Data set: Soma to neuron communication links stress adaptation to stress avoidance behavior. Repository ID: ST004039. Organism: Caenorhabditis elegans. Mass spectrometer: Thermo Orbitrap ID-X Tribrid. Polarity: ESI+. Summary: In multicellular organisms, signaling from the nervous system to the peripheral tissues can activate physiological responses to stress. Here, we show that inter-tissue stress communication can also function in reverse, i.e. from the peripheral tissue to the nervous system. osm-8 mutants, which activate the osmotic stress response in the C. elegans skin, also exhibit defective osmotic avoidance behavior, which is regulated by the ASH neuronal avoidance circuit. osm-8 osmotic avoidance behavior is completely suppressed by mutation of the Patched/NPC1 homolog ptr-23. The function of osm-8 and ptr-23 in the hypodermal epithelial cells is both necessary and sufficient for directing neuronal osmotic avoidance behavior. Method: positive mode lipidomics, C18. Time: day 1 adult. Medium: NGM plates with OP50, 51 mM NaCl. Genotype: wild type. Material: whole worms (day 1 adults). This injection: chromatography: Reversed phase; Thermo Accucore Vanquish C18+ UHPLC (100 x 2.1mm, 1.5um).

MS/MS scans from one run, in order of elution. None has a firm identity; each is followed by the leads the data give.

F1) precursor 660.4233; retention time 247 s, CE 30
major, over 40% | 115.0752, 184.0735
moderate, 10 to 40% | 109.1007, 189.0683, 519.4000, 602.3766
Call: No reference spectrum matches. No confident formula. Low-mass fragments fit 115.0752 C6H11O2+, 109.1007 C8H13+.

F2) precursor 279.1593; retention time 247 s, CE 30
major, over 40% | 149.0230 [C8H5O3+]
minor, up to 10% | 123.0805 [C8H11O+], 134.8891
Call: Tentative composition C16H23O4+. (p = 0.89) The spectrum may be mixed.
Possible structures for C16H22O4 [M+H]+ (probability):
- Dibutyl phthalate, CCCCOC(=O)c1ccccc1C(=O)OCCCC: 26%
- Diisobutyl phthalate, CC(C)COC(=O)c1ccccc1C(=O)OCC(C)C: 5%
- Octyl hydrogen phthalate, CCCCCCCCOC(=O)c1ccccc1C(=O)O: 4%
- not listed: 65%

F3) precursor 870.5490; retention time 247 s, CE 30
major, over 40% | 184.0733 [C5H15NO4P+]
minor, up to 10% | 124.9996, 185.0769, 870.5467 [C46H81NO12P+ (precursor)]
Call: Tentative composition C46H81NO12P+. (p = 0.82).
Possible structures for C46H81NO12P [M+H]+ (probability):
- CCCCCC(O)C=CC1C(=O)CC(O)C1CCCCCCC(=O)OCC(COP(=O)(O)OCC[N+](C)(C)C)OC(=O)CCCCCCCCc1oc(CCC)c(C)c1C: 6%
- CCCCCC(O)C=CC1C(=O)CC(O)C1CCCCCCC(=O)OC(COC(=O)CCCCCCCCc1oc(CCC)c(C)c1C)COP(=O)(O)OCC[N+](C)(C)C: 6%
- not listed: 88%

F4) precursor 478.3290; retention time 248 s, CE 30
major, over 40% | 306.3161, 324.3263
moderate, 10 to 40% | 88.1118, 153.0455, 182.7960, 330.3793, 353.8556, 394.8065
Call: Tentative composition C24H49NO6P+.

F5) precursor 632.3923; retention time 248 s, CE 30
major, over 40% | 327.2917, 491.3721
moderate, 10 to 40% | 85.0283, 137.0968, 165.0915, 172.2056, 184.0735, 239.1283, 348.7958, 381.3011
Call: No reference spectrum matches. No confident formula. Losses from the precursor: C2H8NO4P to 491.3721. Low-mass fragments fit 172.2056 C11H26N+, 85.0283 C4H5O2+.

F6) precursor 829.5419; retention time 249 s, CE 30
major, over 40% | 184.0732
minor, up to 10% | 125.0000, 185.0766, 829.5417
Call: Tentative composition C44H79NO11P+. Likely class: Glycerophospholipids. The selected precursor is its M+1 isotope peak. (p = 0.74)

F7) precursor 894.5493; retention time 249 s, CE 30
major, over 40% | 184.0732 [C5H15NO4P+]
minor, up to 10% | 124.9999, 185.0766, 711.4819, 835.4664
Call: Tentative composition C48H81NO12P+. A better scan would help confirm this. (p = 0.70)

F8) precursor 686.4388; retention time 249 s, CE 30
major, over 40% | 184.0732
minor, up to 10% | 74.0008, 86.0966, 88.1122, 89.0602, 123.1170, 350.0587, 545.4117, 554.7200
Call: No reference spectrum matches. Candidate ion formulas, none certain: C41H61NNaO6+ (score 0.26, explains 77%). Low-mass fragments fit 123.1170 C9H15+, 88.1122 C5H14N+, 86.0966 C5H12N+.
